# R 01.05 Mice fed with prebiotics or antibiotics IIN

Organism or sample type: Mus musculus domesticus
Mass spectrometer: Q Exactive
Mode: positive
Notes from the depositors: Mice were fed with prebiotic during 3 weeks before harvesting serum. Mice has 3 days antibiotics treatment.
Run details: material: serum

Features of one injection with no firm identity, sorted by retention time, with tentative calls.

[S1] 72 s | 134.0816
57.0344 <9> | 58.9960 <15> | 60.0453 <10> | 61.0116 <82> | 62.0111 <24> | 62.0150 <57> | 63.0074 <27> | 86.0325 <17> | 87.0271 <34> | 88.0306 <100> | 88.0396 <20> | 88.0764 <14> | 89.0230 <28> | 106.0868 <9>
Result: Ion C5H12NO3+, likely [M+H]+ of C5H11NO3; structure open. Much of the strong signal is not assigned to this ion.

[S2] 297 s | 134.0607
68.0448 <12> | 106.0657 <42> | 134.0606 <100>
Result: Ion C8H8NO+, likely [M+H]+ of C8H7NO; structure open. A better scan would help confirm this. Confidence 0.89.
Possible structures for C8H7NO [M+H]+ (probability): 2-Oxindole, O=C1Cc2ccccc2N1, p=0.39; 2,6b-dihydro-1aH-oxireno[2,3-b]indole, c1ccc2c(c1)NC1OC21, p=0.03; 3,3a-dihydroindol-2-one, O=C1CC2C=CC=CC2=N1, p=0.03; something else, p=0.55
Assigned peaks: m/z 134.0606 C8H8NO+ (precursor); m/z 106.0657 C7H8N+ (loss of CO)

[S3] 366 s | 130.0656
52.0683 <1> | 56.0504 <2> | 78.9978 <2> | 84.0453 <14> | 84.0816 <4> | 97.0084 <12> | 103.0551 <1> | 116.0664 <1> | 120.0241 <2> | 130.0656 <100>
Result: Ion formula probably C9H8N+. May be an in-source fragment.

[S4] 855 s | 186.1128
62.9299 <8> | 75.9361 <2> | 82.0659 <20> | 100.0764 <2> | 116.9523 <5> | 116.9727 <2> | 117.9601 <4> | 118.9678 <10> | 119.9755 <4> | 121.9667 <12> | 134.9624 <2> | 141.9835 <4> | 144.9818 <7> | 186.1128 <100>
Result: Reads as inorganic or metal-containing ion. A better scan would help confirm this. Confidence 0.78.

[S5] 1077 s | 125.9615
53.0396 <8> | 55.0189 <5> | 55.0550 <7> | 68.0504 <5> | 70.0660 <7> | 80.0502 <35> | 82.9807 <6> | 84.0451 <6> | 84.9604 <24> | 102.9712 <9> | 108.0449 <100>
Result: Unassigned.
